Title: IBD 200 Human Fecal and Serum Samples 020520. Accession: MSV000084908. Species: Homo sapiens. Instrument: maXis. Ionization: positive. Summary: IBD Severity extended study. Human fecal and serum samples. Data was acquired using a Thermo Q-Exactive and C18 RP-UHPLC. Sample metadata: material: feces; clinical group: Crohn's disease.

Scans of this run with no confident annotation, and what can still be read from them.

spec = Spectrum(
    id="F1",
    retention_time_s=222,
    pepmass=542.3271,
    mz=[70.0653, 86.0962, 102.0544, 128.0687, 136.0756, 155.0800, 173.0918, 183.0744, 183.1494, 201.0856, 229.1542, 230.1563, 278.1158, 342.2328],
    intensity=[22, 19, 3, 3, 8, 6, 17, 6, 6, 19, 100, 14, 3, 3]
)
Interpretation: Ion C25H44N5O8+, likely [M+H]+ of C25H43N5O8; structure open. Confidence 0.79.
Assigned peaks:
  70.0653 = C4H8N+
  86.0962 = C5H12N+
  136.0756 = C8H10NO+
  173.0918 = C7H13N2O3+
  183.1494 = C10H19N2O+
  201.0856 = C8H13N2O4+
  229.1542 = C11H21N2O3+

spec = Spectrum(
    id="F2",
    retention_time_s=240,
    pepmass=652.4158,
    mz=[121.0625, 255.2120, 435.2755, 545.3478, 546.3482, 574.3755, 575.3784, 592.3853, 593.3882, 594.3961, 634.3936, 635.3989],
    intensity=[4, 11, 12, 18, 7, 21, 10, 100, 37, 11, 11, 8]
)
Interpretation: Ion C35H58NO10+, likely [M+H]+ of C35H57NO10; structure open. Confidence 0.86.
Assigned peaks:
  255.2120 = C19H27+
  435.2755 = C25H39O6+
  545.3478 = C32H49O7+
  574.3755 = C33H52NO7+ loss of C2H6O3
  592.3853 = C33H54NO8+ loss of C2H4O2
  594.3961 = C33H56NO8+ loss of C2H2O2
  634.3936 = C35H56NO9+ loss of H2O
Structure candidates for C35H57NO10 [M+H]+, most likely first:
  CC(=O)OC1CC(CO)CNC12OC1CC3C4CCC5CC(OC6OC(CO)C(O)C(O)C6O)CCC5(C)C4CCC3(C)C1C2C (in silico), p=0.21
  something else, p=0.79

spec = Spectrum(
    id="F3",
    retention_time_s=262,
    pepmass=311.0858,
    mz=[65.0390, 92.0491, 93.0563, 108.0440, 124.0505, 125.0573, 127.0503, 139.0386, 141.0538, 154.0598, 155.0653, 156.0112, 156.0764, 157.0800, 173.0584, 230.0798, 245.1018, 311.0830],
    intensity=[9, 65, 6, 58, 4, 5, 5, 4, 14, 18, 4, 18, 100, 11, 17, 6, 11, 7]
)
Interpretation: Likely Sulfadimethoxine, COc1cc(NS(=O)(=O)c2ccc(N)cc2)nc(OC)n1 (C12H14N4O4S, [M+H]+). Class: Benzene and substituted derivatives. Confidence 0.77.
Assigned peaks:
  65.0390 = C5H5+
  92.0491 = C6H6N+ (piece *c1ccc(N)cc1)
  93.0563 = C3H9O3+
  108.0440 = C6H6NO+
  125.0573 = C2H9N2O4+
  127.0503 = C5H7N2O2+
  141.0538 = C7H9O3+
  154.0598 = C6H8N3O2+ (piece *Nc1cc(OC)nc(OC)n1)
  156.0112 = C6H6NO2S+ (piece *S(=O)(=O)c1ccc(N)cc1)
  156.0764 = C6H10N3O2+ (piece *Nc1cc(OC)nc(OC)n1)
  245.1018 = C12H13N4O2+ loss of H2O2S
  311.0830 = C12H15N4O4S+ precursor
Structure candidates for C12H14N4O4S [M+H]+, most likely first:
  Sulfadimethoxine, COc1cc(NS(=O)(=O)c2ccc(N)cc2)nc(OC)n1, p=0.77
  sulphamoprine, COc1cc(OC)nc(NS(=O)(=O)c2ccc(N)cc2)n1, p=0.09
  Sulfadoxine, COc1ncnc(NS(=O)(=O)c2ccc(N)cc2)c1OC, p=0.05
  something else, p=0.09

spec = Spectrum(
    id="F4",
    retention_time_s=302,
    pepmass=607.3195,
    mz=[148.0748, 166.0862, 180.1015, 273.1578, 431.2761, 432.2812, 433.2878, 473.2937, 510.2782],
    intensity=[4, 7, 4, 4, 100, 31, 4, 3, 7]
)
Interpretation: Ion formula probably C33H43N4O7+. A better scan would help confirm this.

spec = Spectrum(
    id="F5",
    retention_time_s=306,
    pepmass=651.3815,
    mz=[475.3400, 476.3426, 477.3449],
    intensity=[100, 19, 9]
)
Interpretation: Ion formula probably C32H56N2NaO10+. Another ion of the same compound would help confirm this. Confidence 0.82.

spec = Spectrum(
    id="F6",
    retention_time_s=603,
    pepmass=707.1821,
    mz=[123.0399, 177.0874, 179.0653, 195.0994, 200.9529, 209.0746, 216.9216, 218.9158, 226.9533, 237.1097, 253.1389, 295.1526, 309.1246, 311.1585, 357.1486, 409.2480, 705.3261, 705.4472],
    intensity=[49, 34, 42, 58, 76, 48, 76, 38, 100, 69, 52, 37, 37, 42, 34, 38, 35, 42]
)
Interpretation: The ion is C30H36NaO18+. Another ion of the same compound would help confirm this. Confidence 0.90.
Assigned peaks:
  123.0399 = C5H8NaO2+
  177.0874 = C9H14NaO2+
  200.9529 = C2HO11+
  253.1389 = C12H22NaO4+
  311.1585 = C18H24NaO3+

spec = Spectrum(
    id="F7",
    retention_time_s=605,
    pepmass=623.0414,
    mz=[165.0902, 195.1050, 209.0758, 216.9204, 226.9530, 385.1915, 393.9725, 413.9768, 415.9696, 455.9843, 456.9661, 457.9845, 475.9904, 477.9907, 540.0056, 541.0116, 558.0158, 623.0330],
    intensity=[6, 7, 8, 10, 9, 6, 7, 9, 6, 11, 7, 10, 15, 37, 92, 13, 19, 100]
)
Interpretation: Reads as inorganic or metal-containing ion. A better scan would help confirm this. Confidence 0.64.

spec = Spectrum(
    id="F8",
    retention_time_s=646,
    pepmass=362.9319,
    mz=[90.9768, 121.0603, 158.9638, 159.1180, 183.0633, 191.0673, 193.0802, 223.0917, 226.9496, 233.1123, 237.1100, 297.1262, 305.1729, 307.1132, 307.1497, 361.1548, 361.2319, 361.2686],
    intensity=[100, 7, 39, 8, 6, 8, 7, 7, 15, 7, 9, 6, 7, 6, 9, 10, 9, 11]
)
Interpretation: Reads as inorganic or metal-containing ion. Confidence 0.80.

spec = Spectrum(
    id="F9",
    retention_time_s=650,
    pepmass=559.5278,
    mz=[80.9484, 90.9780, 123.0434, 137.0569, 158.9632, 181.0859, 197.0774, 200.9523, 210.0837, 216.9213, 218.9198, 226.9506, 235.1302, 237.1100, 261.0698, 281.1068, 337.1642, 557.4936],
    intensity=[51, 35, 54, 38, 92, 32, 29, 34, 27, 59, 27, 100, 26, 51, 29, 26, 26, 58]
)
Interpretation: Reads as inorganic or metal-containing ion. A better scan would help confirm this. Confidence 0.73.

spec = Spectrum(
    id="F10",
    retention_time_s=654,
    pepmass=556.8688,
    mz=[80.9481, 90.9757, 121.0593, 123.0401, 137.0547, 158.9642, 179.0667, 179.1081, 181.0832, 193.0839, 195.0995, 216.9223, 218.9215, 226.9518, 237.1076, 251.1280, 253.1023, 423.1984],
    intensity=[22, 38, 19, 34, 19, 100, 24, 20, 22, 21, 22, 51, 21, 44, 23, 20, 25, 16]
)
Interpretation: Reads as inorganic or metal-containing ion. A better scan would help confirm this. Confidence 0.68.

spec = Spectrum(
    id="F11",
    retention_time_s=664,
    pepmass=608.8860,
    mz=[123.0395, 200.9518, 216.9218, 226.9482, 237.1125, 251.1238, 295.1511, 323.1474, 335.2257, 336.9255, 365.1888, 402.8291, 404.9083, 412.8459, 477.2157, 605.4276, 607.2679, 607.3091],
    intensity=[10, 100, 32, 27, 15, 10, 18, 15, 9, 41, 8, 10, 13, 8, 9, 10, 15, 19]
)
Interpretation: Reads as inorganic or metal-containing ion. A better scan would help confirm this. Confidence 0.78.

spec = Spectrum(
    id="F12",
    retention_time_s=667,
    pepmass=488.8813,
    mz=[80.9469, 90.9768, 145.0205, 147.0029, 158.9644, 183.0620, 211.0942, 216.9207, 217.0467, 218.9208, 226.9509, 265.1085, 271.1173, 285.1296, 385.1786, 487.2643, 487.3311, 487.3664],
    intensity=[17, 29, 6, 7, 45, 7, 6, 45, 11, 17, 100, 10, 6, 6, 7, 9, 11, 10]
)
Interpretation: Reads as inorganic or metal-containing ion. Confidence 0.80.

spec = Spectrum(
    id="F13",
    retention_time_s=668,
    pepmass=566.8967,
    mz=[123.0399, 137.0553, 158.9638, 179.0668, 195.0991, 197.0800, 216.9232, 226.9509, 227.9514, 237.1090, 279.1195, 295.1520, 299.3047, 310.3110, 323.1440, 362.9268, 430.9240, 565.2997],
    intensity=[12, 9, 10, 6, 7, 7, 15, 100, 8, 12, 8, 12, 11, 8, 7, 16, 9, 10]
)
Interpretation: Reads as inorganic or metal-containing ion. A better scan would help confirm this. Confidence 0.68.

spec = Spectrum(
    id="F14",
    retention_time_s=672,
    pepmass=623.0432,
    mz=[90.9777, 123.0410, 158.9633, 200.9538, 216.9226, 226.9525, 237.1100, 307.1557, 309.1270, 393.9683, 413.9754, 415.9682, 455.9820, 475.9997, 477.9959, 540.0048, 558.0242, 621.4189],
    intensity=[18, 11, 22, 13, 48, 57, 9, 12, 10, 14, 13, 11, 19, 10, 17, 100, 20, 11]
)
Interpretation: Reads as inorganic or metal-containing ion. A better scan would help confirm this. Confidence 0.70.

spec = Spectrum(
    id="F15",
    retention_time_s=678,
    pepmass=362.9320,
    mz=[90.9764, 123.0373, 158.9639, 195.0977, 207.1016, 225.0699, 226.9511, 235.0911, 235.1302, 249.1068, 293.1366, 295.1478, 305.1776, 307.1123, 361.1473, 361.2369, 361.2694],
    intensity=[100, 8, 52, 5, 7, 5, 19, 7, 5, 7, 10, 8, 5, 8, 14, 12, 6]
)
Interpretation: Reads as inorganic or metal-containing ion. Confidence 0.80.

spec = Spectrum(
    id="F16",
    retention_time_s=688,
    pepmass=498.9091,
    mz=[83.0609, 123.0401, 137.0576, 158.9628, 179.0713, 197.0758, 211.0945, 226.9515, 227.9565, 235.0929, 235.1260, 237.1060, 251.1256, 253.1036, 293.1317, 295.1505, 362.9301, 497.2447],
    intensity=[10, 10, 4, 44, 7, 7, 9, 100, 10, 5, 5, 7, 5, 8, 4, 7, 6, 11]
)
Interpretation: Reads as inorganic or metal-containing ion. A better scan would help confirm this. Confidence 0.66.

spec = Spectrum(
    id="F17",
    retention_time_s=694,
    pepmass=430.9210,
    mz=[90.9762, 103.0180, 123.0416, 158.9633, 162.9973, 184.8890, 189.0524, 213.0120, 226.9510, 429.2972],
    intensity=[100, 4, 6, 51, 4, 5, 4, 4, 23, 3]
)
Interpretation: Reads as inorganic or metal-containing ion. Confidence 0.80.

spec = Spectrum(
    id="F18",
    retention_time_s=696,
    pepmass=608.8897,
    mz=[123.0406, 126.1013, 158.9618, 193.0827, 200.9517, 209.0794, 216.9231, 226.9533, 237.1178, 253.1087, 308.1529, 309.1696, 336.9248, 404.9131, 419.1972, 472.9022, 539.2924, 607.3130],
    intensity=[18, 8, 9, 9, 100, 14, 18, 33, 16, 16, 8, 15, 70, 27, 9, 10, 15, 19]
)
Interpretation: Reads as inorganic or metal-containing ion. A better scan would help confirm this. Confidence 0.76.

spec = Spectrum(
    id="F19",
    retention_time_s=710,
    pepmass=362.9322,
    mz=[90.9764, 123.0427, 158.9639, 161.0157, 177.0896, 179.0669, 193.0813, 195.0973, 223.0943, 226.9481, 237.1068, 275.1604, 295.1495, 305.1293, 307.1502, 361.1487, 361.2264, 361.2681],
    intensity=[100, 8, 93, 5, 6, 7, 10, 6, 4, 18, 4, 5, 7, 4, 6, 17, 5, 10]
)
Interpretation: Reads as inorganic or metal-containing ion. Confidence 0.80.

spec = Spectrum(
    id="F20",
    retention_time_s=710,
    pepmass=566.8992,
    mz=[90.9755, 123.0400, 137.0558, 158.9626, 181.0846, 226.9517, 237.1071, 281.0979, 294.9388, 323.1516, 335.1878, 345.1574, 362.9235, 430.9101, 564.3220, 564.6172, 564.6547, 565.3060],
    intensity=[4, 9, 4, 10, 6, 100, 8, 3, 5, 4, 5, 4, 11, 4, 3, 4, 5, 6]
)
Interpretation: Reads as inorganic or metal-containing ion. A better scan would help confirm this. Confidence 0.54.

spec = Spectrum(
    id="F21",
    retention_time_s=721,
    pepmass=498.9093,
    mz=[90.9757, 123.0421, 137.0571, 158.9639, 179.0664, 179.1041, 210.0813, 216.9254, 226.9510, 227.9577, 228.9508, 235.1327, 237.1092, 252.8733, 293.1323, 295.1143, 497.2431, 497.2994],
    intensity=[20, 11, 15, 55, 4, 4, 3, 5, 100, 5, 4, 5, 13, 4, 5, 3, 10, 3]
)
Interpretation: Reads as inorganic or metal-containing ion. A better scan would help confirm this. Confidence 0.61.

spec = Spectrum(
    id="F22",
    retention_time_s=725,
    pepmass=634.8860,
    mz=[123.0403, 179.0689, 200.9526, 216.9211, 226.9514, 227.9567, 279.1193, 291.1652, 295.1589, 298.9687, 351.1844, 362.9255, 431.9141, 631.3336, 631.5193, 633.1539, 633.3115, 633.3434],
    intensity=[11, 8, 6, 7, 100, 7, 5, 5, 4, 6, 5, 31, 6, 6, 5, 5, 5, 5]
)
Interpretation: Reads as inorganic or metal-containing ion. A better scan would help confirm this. Confidence 0.78.

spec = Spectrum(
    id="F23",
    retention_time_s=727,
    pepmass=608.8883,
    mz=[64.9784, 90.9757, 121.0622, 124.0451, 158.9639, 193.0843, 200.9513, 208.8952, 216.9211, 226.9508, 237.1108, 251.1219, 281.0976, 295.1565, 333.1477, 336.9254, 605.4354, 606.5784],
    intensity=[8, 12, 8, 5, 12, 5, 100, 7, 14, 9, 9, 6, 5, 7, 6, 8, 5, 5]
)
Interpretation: Reads as inorganic or metal-containing ion. A better scan would help confirm this. Confidence 0.78.

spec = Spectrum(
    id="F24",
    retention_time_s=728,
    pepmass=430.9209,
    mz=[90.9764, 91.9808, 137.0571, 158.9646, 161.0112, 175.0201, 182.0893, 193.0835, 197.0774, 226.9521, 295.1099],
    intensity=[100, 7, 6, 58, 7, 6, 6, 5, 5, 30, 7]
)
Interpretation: Reads as salt cluster ion (C6H6O12Na7+). Confidence 0.84.

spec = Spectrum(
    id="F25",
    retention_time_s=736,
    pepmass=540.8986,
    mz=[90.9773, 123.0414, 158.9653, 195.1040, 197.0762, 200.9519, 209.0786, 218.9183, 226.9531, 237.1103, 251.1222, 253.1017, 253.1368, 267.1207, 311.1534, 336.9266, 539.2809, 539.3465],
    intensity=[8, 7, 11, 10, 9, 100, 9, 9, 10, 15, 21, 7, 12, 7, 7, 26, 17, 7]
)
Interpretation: Reads as inorganic or metal-containing ion. A better scan would help confirm this. Confidence 0.75.
